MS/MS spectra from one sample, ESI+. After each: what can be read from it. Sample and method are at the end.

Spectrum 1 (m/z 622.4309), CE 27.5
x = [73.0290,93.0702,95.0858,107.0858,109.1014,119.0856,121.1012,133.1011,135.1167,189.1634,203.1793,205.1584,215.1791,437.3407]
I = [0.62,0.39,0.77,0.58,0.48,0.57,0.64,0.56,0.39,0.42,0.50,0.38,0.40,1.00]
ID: The ion is C35H60NO8+. Confidence 1.00.
Peak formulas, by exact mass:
  215.1791 C16H23+
  205.1584 C14H21O+
  203.1793 C15H23+
  189.1634 C14H21+
  135.1167 C10H15+
  133.1011 C10H13+
  121.1012 C9H13+
  119.0856 C9H11+
  109.1014 C8H13+
  107.0858 C8H11+
  95.0858 C7H11+
  93.0702 C7H9+
  73.0290 C3H5O2+

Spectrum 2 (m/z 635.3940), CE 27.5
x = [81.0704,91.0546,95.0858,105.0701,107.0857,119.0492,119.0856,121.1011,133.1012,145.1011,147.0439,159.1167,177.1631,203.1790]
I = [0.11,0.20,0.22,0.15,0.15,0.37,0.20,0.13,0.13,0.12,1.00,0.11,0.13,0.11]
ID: [M+H]+ of C39H54O7; a weak lead is 3-O-Coumaroylarjunolic acid, CC1(C)CCC2(C(=O)O)CCC3(C)C(=CCC4C5(C)CC(O)C(OC(=O)C=Cc6ccc(O)cc6)C(C)(CO)C5CCC43C)C2C1 or something close to it. Confidence 0.51.
Peak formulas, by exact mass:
  203.1790 C15H23+
  177.1631 C13H21+
  159.1167 C12H15+
  147.0439 C9H7O2+
  145.1011 C11H13+
  133.1012 C10H13+
  121.1011 C9H13+
  119.0856 C9H11+
  119.0492 C8H7O+
  107.0857 C8H11+
  105.0701 C8H9+
  95.0858 C7H11+
  91.0546 C7H7+
  81.0704 C6H9+
Candidates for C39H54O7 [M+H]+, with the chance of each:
  3-O-trans-p-coumaroyltormentic acid, CC1CCC2(C(=O)O)CCC3(C)C(=CCC4C5(C)CC(O)C(OC(=O)C=Cc6ccc(O)cc6)C(C)(C)C5CCC43C)C2C1(C)O 17%
  3-O-Coumaroylarjunolic acid, CC1(C)CCC2(C(=O)O)CCC3(C)C(=CCC4C5(C)CC(O)C(OC(=O)C=Cc6ccc(O)cc6)C(C)(CO)C5CCC43C)C2C1 4%
  CC1(C)CCC2(C(=O)O)CCC3(C)C(=CCC4C5(C)CC(O)C(O)C(C)(COC(=O)C=Cc6ccc(O)cc6)C5CCC43C)C2C1 4%
  3-O-Coumaroylasiatic acid, CC1CCC2(C(=O)O)CCC3(C)C(=CCC4C5(C)CC(O)C(OC(=O)C=Cc6ccc(O)cc6)C(C)(CO)C5CCC43C)C2C1C 3%
  something else 72%

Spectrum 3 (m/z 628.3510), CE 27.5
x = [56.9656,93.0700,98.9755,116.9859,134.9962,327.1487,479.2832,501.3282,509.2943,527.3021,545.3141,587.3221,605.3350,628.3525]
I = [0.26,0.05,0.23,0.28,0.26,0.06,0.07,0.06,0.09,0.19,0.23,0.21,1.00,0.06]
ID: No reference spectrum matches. No confident formula. Small ions: 93.0700 C7H9+.

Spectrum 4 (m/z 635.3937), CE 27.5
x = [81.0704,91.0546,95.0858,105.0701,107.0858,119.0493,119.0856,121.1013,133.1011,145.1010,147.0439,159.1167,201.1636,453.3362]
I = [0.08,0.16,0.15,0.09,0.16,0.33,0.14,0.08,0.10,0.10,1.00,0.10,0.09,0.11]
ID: [M+H]+ of C39H54O7; a weak lead is 3-O-Coumaroylarjunolic acid, CC1(C)CCC2(C(=O)O)CCC3(C)C(=CCC4C5(C)CC(O)C(OC(=O)C=Cc6ccc(O)cc6)C(C)(CO)C5CCC43C)C2C1 or something close to it. Confidence 0.51.
Peak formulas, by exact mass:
  453.3362 C30H45O3+
  201.1636 C15H21+
  159.1167 C12H15+
  147.0439 C9H7O2+
  145.1010 C11H13+
  133.1011 C10H13+
  121.1013 C9H13+
  119.0856 C9H11+
  119.0493 C8H7O+
  107.0858 C8H11+
  105.0701 C8H9+
  95.0858 C7H11+
  91.0546 C7H7+
  81.0704 C6H9+
Candidates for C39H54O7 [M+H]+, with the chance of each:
  3-O-trans-p-coumaroyltormentic acid, CC1CCC2(C(=O)O)CCC3(C)C(=CCC4C5(C)CC(O)C(OC(=O)C=Cc6ccc(O)cc6)C(C)(C)C5CCC43C)C2C1(C)O 17%
  3-O-Coumaroylarjunolic acid, CC1(C)CCC2(C(=O)O)CCC3(C)C(=CCC4C5(C)CC(O)C(OC(=O)C=Cc6ccc(O)cc6)C(C)(CO)C5CCC43C)C2C1 4%
  CC1(C)CCC2(C(=O)O)CCC3(C)C(=CCC4C5(C)CC(O)C(O)C(C)(COC(=O)C=Cc6ccc(O)cc6)C5CCC43C)C2C1 4%
  3-O-Coumaroylasiatic acid, CC1CCC2(C(=O)O)CCC3(C)C(=CCC4C5(C)CC(O)C(OC(=O)C=Cc6ccc(O)cc6)C(C)(CO)C5CCC43C)C2C1C 3%
  something else 72%

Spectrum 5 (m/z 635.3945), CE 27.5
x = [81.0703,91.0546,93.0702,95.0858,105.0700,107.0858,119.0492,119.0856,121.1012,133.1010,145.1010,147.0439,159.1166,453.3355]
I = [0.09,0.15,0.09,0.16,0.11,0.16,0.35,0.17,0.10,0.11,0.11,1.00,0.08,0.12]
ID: [M+H]+ of C39H54O7; a weak lead is 3-O-Coumaroylarjunolic acid, CC1(C)CCC2(C(=O)O)CCC3(C)C(=CCC4C5(C)CC(O)C(OC(=O)C=Cc6ccc(O)cc6)C(C)(CO)C5CCC43C)C2C1 or something close to it. Confidence 0.51.
Peak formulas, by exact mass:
  453.3355 C30H45O3+
  159.1166 C12H15+
  147.0439 C9H7O2+
  145.1010 C11H13+
  133.1010 C10H13+
  121.1012 C9H13+
  119.0856 C9H11+
  119.0492 C8H7O+
  107.0858 C8H11+
  105.0700 C8H9+
  95.0858 C7H11+
  93.0702 C7H9+
  91.0546 C7H7+
  81.0703 C6H9+
Candidates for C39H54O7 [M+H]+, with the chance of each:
  3-O-trans-p-coumaroyltormentic acid, CC1CCC2(C(=O)O)CCC3(C)C(=CCC4C5(C)CC(O)C(OC(=O)C=Cc6ccc(O)cc6)C(C)(C)C5CCC43C)C2C1(C)O 17%
  3-O-Coumaroylarjunolic acid, CC1(C)CCC2(C(=O)O)CCC3(C)C(=CCC4C5(C)CC(O)C(OC(=O)C=Cc6ccc(O)cc6)C(C)(CO)C5CCC43C)C2C1 4%
  CC1(C)CCC2(C(=O)O)CCC3(C)C(=CCC4C5(C)CC(O)C(O)C(C)(COC(=O)C=Cc6ccc(O)cc6)C5CCC43C)C2C1 4%
  3-O-Coumaroylasiatic acid, CC1CCC2(C(=O)O)CCC3(C)C(=CCC4C5(C)CC(O)C(OC(=O)C=Cc6ccc(O)cc6)C(C)(CO)C5CCC43C)C2C1C 3%
  something else 72%

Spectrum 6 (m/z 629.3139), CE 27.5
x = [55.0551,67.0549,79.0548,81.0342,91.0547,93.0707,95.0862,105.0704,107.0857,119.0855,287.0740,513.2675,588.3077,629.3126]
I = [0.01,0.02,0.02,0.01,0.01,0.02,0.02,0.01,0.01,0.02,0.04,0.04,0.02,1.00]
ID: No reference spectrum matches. No confident formula. Small ions: 119.0855 C9H11+, 107.0857 C8H11+, 105.0704 C8H9+, 95.0862 C7H11+, 91.0547 C7H7+, 81.0342 C5H5O+, 79.0548 C6H7+, 67.0549 C5H7+. Often a marker: 91.0547 (benzyl or tropylium); isomers are possible.

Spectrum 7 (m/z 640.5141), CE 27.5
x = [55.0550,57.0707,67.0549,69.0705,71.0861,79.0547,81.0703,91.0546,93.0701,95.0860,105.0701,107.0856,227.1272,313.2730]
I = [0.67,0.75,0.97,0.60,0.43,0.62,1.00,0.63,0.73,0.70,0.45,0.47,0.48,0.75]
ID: Tentative composition C37H70NO7+.
Peak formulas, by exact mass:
  313.2730 C19H37O3+
  227.1272 C12H19O4+
  107.0856 C8H11+
  105.0701 C8H9+
  95.0860 C7H11+
  93.0701 C7H9+
  91.0546 C7H7+
  81.0703 C6H9+
  79.0547 C6H7+
  71.0861 C5H11+
  69.0705 C5H9+
  67.0549 C5H7+
  57.0707 C4H9+
  55.0550 C4H7+

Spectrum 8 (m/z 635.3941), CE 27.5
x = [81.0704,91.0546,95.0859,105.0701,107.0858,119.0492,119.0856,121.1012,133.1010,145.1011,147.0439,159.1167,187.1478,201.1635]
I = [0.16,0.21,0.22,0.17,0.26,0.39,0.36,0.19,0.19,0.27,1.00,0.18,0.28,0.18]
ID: [M+H]+ of C39H54O7; a weak lead is 3-O-Coumaroylarjunolic acid, CC1(C)CCC2(C(=O)O)CCC3(C)C(=CCC4C5(C)CC(O)C(OC(=O)C=Cc6ccc(O)cc6)C(C)(CO)C5CCC43C)C2C1 or something close to it. Confidence 0.51.
Peak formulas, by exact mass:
  201.1635 C15H21+
  187.1478 C14H19+
  159.1167 C12H15+
  147.0439 C9H7O2+
  145.1011 C11H13+
  133.1010 C10H13+
  121.1012 C9H13+
  119.0856 C9H11+
  119.0492 C8H7O+
  107.0858 C8H11+
  105.0701 C8H9+
  95.0859 C7H11+
  91.0546 C7H7+
  81.0704 C6H9+
Candidates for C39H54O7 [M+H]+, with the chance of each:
  3-O-trans-p-coumaroyltormentic acid, CC1CCC2(C(=O)O)CCC3(C)C(=CCC4C5(C)CC(O)C(OC(=O)C=Cc6ccc(O)cc6)C(C)(C)C5CCC43C)C2C1(C)O 17%
  3-O-Coumaroylarjunolic acid, CC1(C)CCC2(C(=O)O)CCC3(C)C(=CCC4C5(C)CC(O)C(OC(=O)C=Cc6ccc(O)cc6)C(C)(CO)C5CCC43C)C2C1 4%
  CC1(C)CCC2(C(=O)O)CCC3(C)C(=CCC4C5(C)CC(O)C(O)C(C)(COC(=O)C=Cc6ccc(O)cc6)C5CCC43C)C2C1 4%
  3-O-Coumaroylasiatic acid, CC1CCC2(C(=O)O)CCC3(C)C(=CCC4C5(C)CC(O)C(OC(=O)C=Cc6ccc(O)cc6)C(C)(CO)C5CCC43C)C2C1C 3%
  something else 72%

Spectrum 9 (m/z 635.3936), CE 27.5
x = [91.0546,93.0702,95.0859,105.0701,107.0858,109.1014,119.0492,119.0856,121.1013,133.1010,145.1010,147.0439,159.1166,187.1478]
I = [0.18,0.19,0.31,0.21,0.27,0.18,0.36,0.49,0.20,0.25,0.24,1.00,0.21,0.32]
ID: [M+H]+ of C39H54O7; a weak lead is 3-O-Coumaroylarjunolic acid, CC1(C)CCC2(C(=O)O)CCC3(C)C(=CCC4C5(C)CC(O)C(OC(=O)C=Cc6ccc(O)cc6)C(C)(CO)C5CCC43C)C2C1 or something close to it. Confidence 0.51.
Peak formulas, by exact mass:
  187.1478 C14H19+
  159.1166 C12H15+
  147.0439 C9H7O2+
  145.1010 C11H13+
  133.1010 C10H13+
  121.1013 C9H13+
  119.0856 C9H11+
  119.0492 C8H7O+
  109.1014 C8H13+
  107.0858 C8H11+
  105.0701 C8H9+
  95.0859 C7H11+
  93.0702 C7H9+
  91.0546 C7H7+
Candidates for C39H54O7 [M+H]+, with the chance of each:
  3-O-trans-p-coumaroyltormentic acid, CC1CCC2(C(=O)O)CCC3(C)C(=CCC4C5(C)CC(O)C(OC(=O)C=Cc6ccc(O)cc6)C(C)(C)C5CCC43C)C2C1(C)O 17%
  3-O-Coumaroylarjunolic acid, CC1(C)CCC2(C(=O)O)CCC3(C)C(=CCC4C5(C)CC(O)C(OC(=O)C=Cc6ccc(O)cc6)C(C)(CO)C5CCC43C)C2C1 4%
  CC1(C)CCC2(C(=O)O)CCC3(C)C(=CCC4C5(C)CC(O)C(O)C(C)(COC(=O)C=Cc6ccc(O)cc6)C5CCC43C)C2C1 4%
  3-O-Coumaroylasiatic acid, CC1CCC2(C(=O)O)CCC3(C)C(=CCC4C5(C)CC(O)C(OC(=O)C=Cc6ccc(O)cc6)C(C)(CO)C5CCC43C)C2C1C 3%
  something else 72%

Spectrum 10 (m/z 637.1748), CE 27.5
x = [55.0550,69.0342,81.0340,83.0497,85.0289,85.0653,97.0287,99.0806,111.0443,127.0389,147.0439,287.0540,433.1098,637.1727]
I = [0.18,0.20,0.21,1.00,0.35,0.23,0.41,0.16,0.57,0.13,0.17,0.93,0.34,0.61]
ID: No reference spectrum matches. Candidate ion formulas, none certain: C27H34NaO16+ (score 0.23, explains 96%). Small ions: 127.0389 C6H7O3+, 111.0443 C6H7O2+, 99.0806 C6H11O+, 97.0287 C5H5O2+, 85.0653 C5H9O+, 85.0289 C4H5O2+, 83.0497 C5H7O+, 81.0340 C5H5O+, 69.0342 C4H5O+.

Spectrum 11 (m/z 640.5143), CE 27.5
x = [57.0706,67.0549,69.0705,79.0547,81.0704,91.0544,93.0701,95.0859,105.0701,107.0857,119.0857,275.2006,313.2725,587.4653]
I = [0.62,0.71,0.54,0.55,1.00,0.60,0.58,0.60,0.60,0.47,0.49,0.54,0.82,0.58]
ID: C37H70NO7+; most likely C37H66O7 as [M+NH4]+. No structure assigned. Confidence 0.71.
Peak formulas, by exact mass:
  275.2006 C18H27O2+
  119.0857 C9H11+
  107.0857 C8H11+
  105.0701 C8H9+
  95.0859 C7H11+
  93.0701 C7H9+
  91.0544 C7H7+
  81.0704 C6H9+
  79.0547 C6H7+
  69.0705 C5H9+
  67.0549 C5H7+
  57.0706 C4H9+

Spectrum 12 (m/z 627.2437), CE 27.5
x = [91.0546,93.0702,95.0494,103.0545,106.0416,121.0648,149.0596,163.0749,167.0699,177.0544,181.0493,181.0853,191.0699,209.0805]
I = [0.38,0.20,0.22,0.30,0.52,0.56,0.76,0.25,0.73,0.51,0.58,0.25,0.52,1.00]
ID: Tentative composition C33H39O12+. Confidence 0.59.
Peak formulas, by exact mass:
  209.0805 C11H13O4+
  191.0699 C11H11O3+
  181.0853 C10H13O3+
  181.0493 C9H9O4+
  177.0544 C10H9O3+
  167.0699 C9H11O3+
  163.0749 C10H11O2+
  149.0596 C9H9O2+
  121.0648 C8H9O+
  106.0416 C7H6O+•
  103.0545 C8H7+
  95.0494 C6H7O+
  93.0702 C7H9+
  91.0546 C7H7+

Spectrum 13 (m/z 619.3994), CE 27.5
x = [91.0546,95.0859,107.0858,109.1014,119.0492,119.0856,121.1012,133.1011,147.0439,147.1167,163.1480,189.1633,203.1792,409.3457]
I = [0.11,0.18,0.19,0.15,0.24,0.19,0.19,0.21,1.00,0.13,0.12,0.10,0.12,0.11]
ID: [M+H]+ of C39H54O6; a weak lead is 3-O-cis-Coumaroylmaslinic acid, CC1(C)CCC2(C(=O)O)CCC3(C)C(=CCC4C5(C)CC(O)C(OC(=O)C=Cc6ccc(O)cc6)C(C)(C)C5CCC43C)C2C1 or something close to it. Class: Prenol lipids. Confidence 0.51.
Peak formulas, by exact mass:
  409.3457 C29H45O+
  203.1792 C15H23+
  189.1633 C14H21+
  163.1480 C12H19+
  147.1167 C11H15+
  147.0439 C9H7O2+
  133.1011 C10H13+
  121.1012 C9H13+
  119.0856 C9H11+
  119.0492 C8H7O+
  109.1014 C8H13+
  107.0858 C8H11+
  95.0859 C7H11+
  91.0546 C7H7+
Candidates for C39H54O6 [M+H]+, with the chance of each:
  3-O-cis-Coumaroylmaslinic acid, CC1(C)CCC2(C(=O)O)CCC3(C)C(=CCC4C5(C)CC(O)C(OC(=O)C=Cc6ccc(O)cc6)C(C)(C)C5CCC43C)C2C1 12%
  CC1CCC2(C(=O)O)CCC3(C)C(=CCC4C5(C)CC(O)C(OC(=O)C=Cc6ccc(O)cc6)C(C)(C)C5CCC43C)C2C1C 7%
  coumaroylhederagenin, CC1(C)CCC2(C(=O)O)CCC3(C)C(=CCC4C5(C)CCC(O)C(C)(COC(=O)C=Cc6ccc(O)cc6)C5CCC43C)C2C1 3%
  something else 78%

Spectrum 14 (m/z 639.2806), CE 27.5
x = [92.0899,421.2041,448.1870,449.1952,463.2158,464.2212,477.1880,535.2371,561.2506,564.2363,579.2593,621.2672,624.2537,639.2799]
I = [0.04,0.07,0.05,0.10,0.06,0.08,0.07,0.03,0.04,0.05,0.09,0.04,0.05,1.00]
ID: C36H39N4O7+; most likely C36H38N4O7 as [M+H]+. No structure assigned. Confidence 0.80.
Peak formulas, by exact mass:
  639.2799 C36H39N4O7+ precursor
  579.2593 C34H35N4O5+ loss of C2H4O2
  564.2363 C33H32N4O5+•
  561.2506 C34H33N4O4+ loss of C2H6O3
  535.2371 C34H33NO5+•
  463.2158 C34H27N2+
  448.1870 C25H26N3O5+

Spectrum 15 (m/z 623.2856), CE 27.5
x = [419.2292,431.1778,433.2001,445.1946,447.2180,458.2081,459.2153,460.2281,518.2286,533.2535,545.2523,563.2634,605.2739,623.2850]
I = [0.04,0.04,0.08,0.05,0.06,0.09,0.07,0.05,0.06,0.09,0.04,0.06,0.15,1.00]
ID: Tentative composition C36H39N4O6+. Confidence 0.63.
Peak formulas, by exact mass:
  623.2850 C36H39N4O6+ precursor
  545.2523 C31H35N3O6+•
  533.2535 C33H33N4O3+ loss of C3H6O3
  518.2286 C29H32N3O6+
  460.2281 C32H30NO2+
  459.2153 C27H29N3O4+•
  458.2081 C27H28N3O4+
  419.2292 C21H31N4O5+

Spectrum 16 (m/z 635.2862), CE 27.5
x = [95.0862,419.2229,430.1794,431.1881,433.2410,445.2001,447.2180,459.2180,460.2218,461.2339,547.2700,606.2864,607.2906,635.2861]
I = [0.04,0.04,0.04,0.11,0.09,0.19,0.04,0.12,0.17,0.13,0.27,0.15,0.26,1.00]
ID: C37H39N4O6+; most likely C37H38N4O6 as [M+H]+. No structure assigned. Confidence 0.74.
Peak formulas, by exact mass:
  635.2861 C37H39N4O6+ precursor
  607.2906 C36H39N4O5+ loss of CO
  606.2864 C36H38N4O5+•
  547.2700 C34H35N4O3+ loss of C3H4O3
  433.2410 C31H31NO+•
  431.1881 C28H23N4O+
  95.0862 C7H11+

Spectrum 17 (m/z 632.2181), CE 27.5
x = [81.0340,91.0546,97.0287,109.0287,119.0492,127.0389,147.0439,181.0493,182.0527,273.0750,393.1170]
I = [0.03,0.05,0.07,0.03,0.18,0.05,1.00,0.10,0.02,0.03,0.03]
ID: [M+NH4]+ of C27H34O16; a weak lead is CC(=O)OCC1OC(OC2(CO)OC(CO)C(OC(C)=O)C2OC(=O)C=Cc2ccc(O)cc2)C(O)C(O)C1OC(C)=O or something close to it. Confidence 0.53.
Peak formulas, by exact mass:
  181.0493 C9H9O4+
  147.0439 C9H7O2+
  127.0389 C6H7O3+
  119.0492 C8H7O+
  97.0287 C5H5O2+
  91.0546 C7H7+
Candidates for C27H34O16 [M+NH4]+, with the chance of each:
  CC(=O)OCC1OC(OC2(CO)OC(CO)C(OC(C)=O)C2OC(=O)C=Cc2ccc(O)cc2)C(O)C(O)C1OC(C)=O 16%
  CC(=O)OCC1OC(OC2(CO)OC(CO)C(OC(C)=O)C2OC(=O)C=Cc2ccc(O)cc2)C(OC(C)=O)C(O)C1O 12%
  CC(=O)OC1C(OC2(CO)OC(CO)C(OC(C)=O)C2OC(=O)C=Cc2ccc(O)cc2)OC(CO)C(O)C1OC(C)=O 4%
  something else 68%

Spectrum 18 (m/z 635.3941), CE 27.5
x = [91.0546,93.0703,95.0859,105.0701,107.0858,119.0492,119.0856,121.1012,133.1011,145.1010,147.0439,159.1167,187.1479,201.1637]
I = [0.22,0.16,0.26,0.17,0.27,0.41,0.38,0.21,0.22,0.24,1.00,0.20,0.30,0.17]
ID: [M+H]+ of C39H54O7; a weak lead is 3-O-Coumaroylarjunolic acid, CC1(C)CCC2(C(=O)O)CCC3(C)C(=CCC4C5(C)CC(O)C(OC(=O)C=Cc6ccc(O)cc6)C(C)(CO)C5CCC43C)C2C1 or something close to it. Confidence 0.51.
Peak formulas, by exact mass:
  201.1637 C15H21+
  187.1479 C14H19+
  159.1167 C12H15+
  147.0439 C9H7O2+
  145.1010 C11H13+
  133.1011 C10H13+
  121.1012 C9H13+
  119.0856 C9H11+
  119.0492 C8H7O+
  107.0858 C8H11+
  105.0701 C8H9+
  95.0859 C7H11+
  93.0703 C7H9+
  91.0546 C7H7+
Candidates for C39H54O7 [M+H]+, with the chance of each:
  3-O-trans-p-coumaroyltormentic acid, CC1CCC2(C(=O)O)CCC3(C)C(=CCC4C5(C)CC(O)C(OC(=O)C=Cc6ccc(O)cc6)C(C)(C)C5CCC43C)C2C1(C)O 17%
  3-O-Coumaroylarjunolic acid, CC1(C)CCC2(C(=O)O)CCC3(C)C(=CCC4C5(C)CC(O)C(OC(=O)C=Cc6ccc(O)cc6)C(C)(CO)C5CCC43C)C2C1 4%
  CC1(C)CCC2(C(=O)O)CCC3(C)C(=CCC4C5(C)CC(O)C(O)C(C)(COC(=O)C=Cc6ccc(O)cc6)C5CCC43C)C2C1 4%
  3-O-Coumaroylasiatic acid, CC1CCC2(C(=O)O)CCC3(C)C(=CCC4C5(C)CC(O)C(OC(=O)C=Cc6ccc(O)cc6)C(C)(CO)C5CCC43C)C2C1C 3%
  something else 72%

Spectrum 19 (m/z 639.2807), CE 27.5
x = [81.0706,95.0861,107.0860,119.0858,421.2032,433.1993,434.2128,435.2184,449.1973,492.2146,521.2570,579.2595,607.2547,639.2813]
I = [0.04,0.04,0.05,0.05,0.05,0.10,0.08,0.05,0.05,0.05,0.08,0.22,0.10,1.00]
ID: Tentative composition C36H39N4O7+. Confidence 0.63.
Peak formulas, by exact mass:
  639.2813 C36H39N4O7+ precursor
  607.2547 C35H35N4O6+ loss of CH4O
  579.2595 C34H35N4O5+ loss of C2H4O2
  492.2146 C27H30N3O6+
  434.2128 C30H28NO2+
  433.1993 C25H27N3O4+•
  421.2032 C27H25N4O+
  119.0858 C9H11+
  107.0860 C8H11+
  95.0861 C7H11+
  81.0706 C6H9+
Candidates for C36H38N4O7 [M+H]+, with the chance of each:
  CCC1=C(C)C2=NC1=CC1=NC3=C(C4=NC(=CC5=NC(=C2)C(C)=C5C)C(C)C4CCC(=O)OC)C(OC)(C(=O)OC)OC(=O)C3=C1C (in silico) 6%
  C=CC1=C(C)C2=CC3=NC(=C(C)C3=CO)C=C3NC(=C(CC(=O)OC)C4=NC(=CC1=N2)C(C)=C4C(=O)OC)C(CCC(=O)OC)C3C 4%
  something else 90%

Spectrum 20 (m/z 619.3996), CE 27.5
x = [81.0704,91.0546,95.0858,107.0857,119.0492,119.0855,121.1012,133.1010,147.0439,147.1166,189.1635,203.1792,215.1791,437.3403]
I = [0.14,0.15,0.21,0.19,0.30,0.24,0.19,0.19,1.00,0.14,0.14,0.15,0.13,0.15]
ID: [M+H]+ of C39H54O6; a weak lead is 3-O-cis-Coumaroylmaslinic acid, CC1(C)CCC2(C(=O)O)CCC3(C)C(=CCC4C5(C)CC(O)C(OC(=O)C=Cc6ccc(O)cc6)C(C)(C)C5CCC43C)C2C1 or something close to it. Class: Prenol lipids. Confidence 0.51.
Peak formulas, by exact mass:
  437.3403 C30H45O2+
  215.1791 C16H23+
  203.1792 C15H23+
  189.1635 C14H21+
  147.1166 C11H15+
  147.0439 C9H7O2+
  133.1010 C10H13+
  121.1012 C9H13+
  119.0855 C9H11+
  119.0492 C8H7O+
  107.0857 C8H11+
  95.0858 C7H11+
  91.0546 C7H7+
  81.0704 C6H9+
Candidates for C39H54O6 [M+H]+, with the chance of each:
  3-O-cis-Coumaroylmaslinic acid, CC1(C)CCC2(C(=O)O)CCC3(C)C(=CCC4C5(C)CC(O)C(OC(=O)C=Cc6ccc(O)cc6)C(C)(C)C5CCC43C)C2C1 12%
  CC1CCC2(C(=O)O)CCC3(C)C(=CCC4C5(C)CC(O)C(OC(=O)C=Cc6ccc(O)cc6)C(C)(C)C5CCC43C)C2C1C 7%
  coumaroylhederagenin, CC1(C)CCC2(C(=O)O)CCC3(C)C(=CCC4C5(C)CCC(O)C(C)(COC(=O)C=Cc6ccc(O)cc6)C5CCC43C)C2C1 3%
  something else 78%

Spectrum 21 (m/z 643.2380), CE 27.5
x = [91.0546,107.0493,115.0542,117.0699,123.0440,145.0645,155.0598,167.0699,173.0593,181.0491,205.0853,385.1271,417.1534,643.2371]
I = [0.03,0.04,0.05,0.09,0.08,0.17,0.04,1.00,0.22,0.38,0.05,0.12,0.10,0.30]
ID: C33H39O13+; most likely C33H38O13 as [M+H]+. No structure assigned. Confidence 0.74.
Peak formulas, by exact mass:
  643.2371 C33H39O13+ precursor
  417.1534 C22H25O8+
  205.0853 C12H13O3+
  181.0491 C9H9O4+
  173.0593 C11H9O2+
  167.0699 C9H11O3+
  145.0645 C10H9O+
  123.0440 C7H7O2+
  117.0699 C9H9+
  115.0542 C9H7+

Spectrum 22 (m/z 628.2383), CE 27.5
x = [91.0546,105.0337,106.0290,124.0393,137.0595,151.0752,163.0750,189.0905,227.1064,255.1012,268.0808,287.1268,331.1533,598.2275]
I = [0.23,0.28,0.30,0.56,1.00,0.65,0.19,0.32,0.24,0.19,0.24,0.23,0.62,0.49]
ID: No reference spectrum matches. Candidate ion formulas, none certain: C32H38NO12+ (score 0.52, explains 96%). If C32H38NO12+: assigned ions: 598.2275 C31H36NO11+, 331.1533 C19H23O5+, 268.0808 C12H14NO6+, 255.1012 C16H15O3+, 227.1064 C15H15O2+, 189.0905 C12H13O2+, 163.0750 C10H11O2+, 151.0752 C9H11O2+, 137.0595 C8H9O2+, 124.0393 C6H6NO2+, 106.0290 C6H4NO+, 105.0337 C7H5O+, 91.0546 C7H7+. Mass differences fit CH2O to 598.2275.

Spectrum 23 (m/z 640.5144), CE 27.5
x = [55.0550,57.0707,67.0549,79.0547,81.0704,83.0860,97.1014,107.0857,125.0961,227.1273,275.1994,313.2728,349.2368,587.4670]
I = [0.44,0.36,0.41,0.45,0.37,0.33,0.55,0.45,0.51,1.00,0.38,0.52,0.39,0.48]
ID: Tentative composition C37H70NO7+.
Peak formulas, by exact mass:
  587.4670 C37H63O5+ loss of 2 H2O + NH3
  349.2368 C21H33O4+
  227.1273 C12H19O4+
  125.0961 C8H13O+
  107.0857 C8H11+
  97.1014 C7H13+
  83.0860 C6H11+
  81.0704 C6H9+
  79.0547 C6H7+
  67.0549 C5H7+
  57.0707 C4H9+
  55.0550 C4H7+

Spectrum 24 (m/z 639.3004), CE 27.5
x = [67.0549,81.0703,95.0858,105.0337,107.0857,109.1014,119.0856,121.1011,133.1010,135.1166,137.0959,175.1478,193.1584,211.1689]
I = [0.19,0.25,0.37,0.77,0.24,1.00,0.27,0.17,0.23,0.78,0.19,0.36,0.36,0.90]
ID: Tentative composition C32H47O13+. Confidence 0.77.
Peak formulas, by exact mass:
  211.1689 C13H23O2+
  193.1584 C13H21O+
  175.1478 C13H19+
  137.0959 C9H13O+
  135.1166 C10H15+
  133.1010 C10H13+
  121.1011 C9H13+
  119.0856 C9H11+
  109.1014 C8H13+
  107.0857 C8H11+
  105.0337 C7H5O+
  95.0858 C7H11+
  81.0703 C6H9+
  67.0549 C5H7+

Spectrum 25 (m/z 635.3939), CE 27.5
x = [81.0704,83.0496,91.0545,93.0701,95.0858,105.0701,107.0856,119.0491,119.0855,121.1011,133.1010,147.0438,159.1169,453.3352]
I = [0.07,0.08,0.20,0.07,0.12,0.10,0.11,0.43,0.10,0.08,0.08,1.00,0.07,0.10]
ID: [M+H]+ of C39H54O7; a weak lead is 3-O-Coumaroylarjunolic acid, CC1(C)CCC2(C(=O)O)CCC3(C)C(=CCC4C5(C)CC(O)C(OC(=O)C=Cc6ccc(O)cc6)C(C)(CO)C5CCC43C)C2C1 or something close to it. Confidence 0.51.
Peak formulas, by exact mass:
  453.3352 C30H45O3+
  159.1169 C12H15+
  147.0438 C9H7O2+
  133.1010 C10H13+
  121.1011 C9H13+
  119.0855 C9H11+
  119.0491 C8H7O+
  107.0856 C8H11+
  105.0701 C8H9+
  95.0858 C7H11+
  93.0701 C7H9+
  91.0545 C7H7+
  83.0496 C5H7O+
  81.0704 C6H9+
Candidates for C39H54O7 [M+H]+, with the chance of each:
  3-O-trans-p-coumaroyltormentic acid, CC1CCC2(C(=O)O)CCC3(C)C(=CCC4C5(C)CC(O)C(OC(=O)C=Cc6ccc(O)cc6)C(C)(C)C5CCC43C)C2C1(C)O 17%
  3-O-Coumaroylarjunolic acid, CC1(C)CCC2(C(=O)O)CCC3(C)C(=CCC4C5(C)CC(O)C(OC(=O)C=Cc6ccc(O)cc6)C(C)(CO)C5CCC43C)C2C1 4%
  CC1(C)CCC2(C(=O)O)CCC3(C)C(=CCC4C5(C)CC(O)C(O)C(C)(COC(=O)C=Cc6ccc(O)cc6)C5CCC43C)C2C1 4%
  3-O-Coumaroylasiatic acid, CC1CCC2(C(=O)O)CCC3(C)C(=CCC4C5(C)CC(O)C(OC(=O)C=Cc6ccc(O)cc6)C(C)(CO)C5CCC43C)C2C1C 3%
  something else 72%

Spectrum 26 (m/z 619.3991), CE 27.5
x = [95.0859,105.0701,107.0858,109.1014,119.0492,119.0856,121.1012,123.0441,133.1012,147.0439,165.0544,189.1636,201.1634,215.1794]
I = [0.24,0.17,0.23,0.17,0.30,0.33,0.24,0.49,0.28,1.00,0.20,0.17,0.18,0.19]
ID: C39H55O6+; most likely C39H54O6 as [M+H]+. No structure assigned. Confidence 0.88.
Peak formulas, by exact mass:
  215.1794 C16H23+
  201.1634 C15H21+
  189.1636 C14H21+
  165.0544 C9H9O3+
  147.0439 C9H7O2+
  133.1012 C10H13+
  123.0441 C7H7O2+
  121.1012 C9H13+
  119.0856 C9H11+
  119.0492 C8H7O+
  109.1014 C8H13+
  107.0858 C8H11+
  105.0701 C8H9+
  95.0859 C7H11+
Candidates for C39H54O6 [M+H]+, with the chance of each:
  CC1CCC2(C(=O)O)CCC3(C)C(=CCC4C5(C)CC(O)C(OC(=O)C=Cc6ccc(O)cc6)C(C)(C)C5CCC43C)C2C1C 7%
  3-O-cis-Coumaroylmaslinic acid, CC1(C)CCC2(C(=O)O)CCC3(C)C(=CCC4C5(C)CC(O)C(OC(=O)C=Cc6ccc(O)cc6)C(C)(C)C5CCC43C)C2C1 7%
  something else 86%

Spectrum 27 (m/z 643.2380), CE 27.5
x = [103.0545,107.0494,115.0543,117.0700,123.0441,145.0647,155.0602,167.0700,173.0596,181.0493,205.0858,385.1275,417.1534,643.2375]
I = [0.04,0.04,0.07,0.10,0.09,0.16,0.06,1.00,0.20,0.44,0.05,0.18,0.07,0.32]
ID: C33H39O13+; most likely C33H38O13 as [M+H]+. No structure assigned. Confidence 0.74.
Peak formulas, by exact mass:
  643.2375 C33H39O13+ precursor
  417.1534 C22H25O8+
  385.1275 C21H21O7+
  205.0858 C12H13O3+
  181.0493 C9H9O4+
  173.0596 C11H9O2+
  167.0700 C9H11O3+
  145.0647 C10H9O+
  123.0441 C7H7O2+
  117.0700 C9H9+
  115.0543 C9H7+
  107.0494 C7H7O+
  103.0545 C8H7+

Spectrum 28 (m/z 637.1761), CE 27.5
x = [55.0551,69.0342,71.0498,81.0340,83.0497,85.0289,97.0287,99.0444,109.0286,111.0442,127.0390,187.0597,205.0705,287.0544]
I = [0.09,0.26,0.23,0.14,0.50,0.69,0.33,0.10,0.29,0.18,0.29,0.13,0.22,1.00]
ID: [M+H]+ of C29H32O16; a weak lead is CC(=O)OC1C(O)C(Oc2c(-c3ccc(O)cc3)oc3cc(O)cc(O)c3c2=O)OC(C)C1OC1OC(CO)C(O)C(O)C1O or something close to it. Class: Flavonoids. Confidence 0.52.
Peak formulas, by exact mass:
  287.0544 C15H11O6+
  205.0705 C8H13O6+
  187.0597 C8H11O5+
  127.0390 C6H7O3+
  111.0442 C6H7O2+
  109.0286 C6H5O2+
  99.0444 C5H7O2+
  97.0287 C5H5O2+
  85.0289 C4H5O2+
  83.0497 C5H7O+
  81.0340 C5H5O+
  71.0498 C4H7O+
  69.0342 C4H5O+
  55.0551 C4H7+

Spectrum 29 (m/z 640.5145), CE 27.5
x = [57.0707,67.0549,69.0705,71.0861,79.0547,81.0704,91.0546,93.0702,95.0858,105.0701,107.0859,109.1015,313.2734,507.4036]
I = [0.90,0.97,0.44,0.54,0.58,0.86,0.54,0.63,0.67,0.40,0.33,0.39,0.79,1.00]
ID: C37H70NO7+; most likely C37H66O7 as [M+NH4]+. No structure assigned. Confidence 0.73.
Peak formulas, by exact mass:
  507.4036 C31H55O5+
  313.2734 C19H37O3+
  109.1015 C8H13+
  107.0859 C8H11+
  105.0701 C8H9+
  95.0858 C7H11+
  93.0702 C7H9+
  91.0546 C7H7+
  81.0704 C6H9+
  79.0547 C6H7+
  71.0861 C5H11+
  69.0705 C5H9+
  67.0549 C5H7+
  57.0707 C4H9+

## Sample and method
Species named by the depositors: Prunus persica
Acquired on: Q Exactive
Project: Reference metabolome of Prunus persica, several tissues, redundant spectra removed
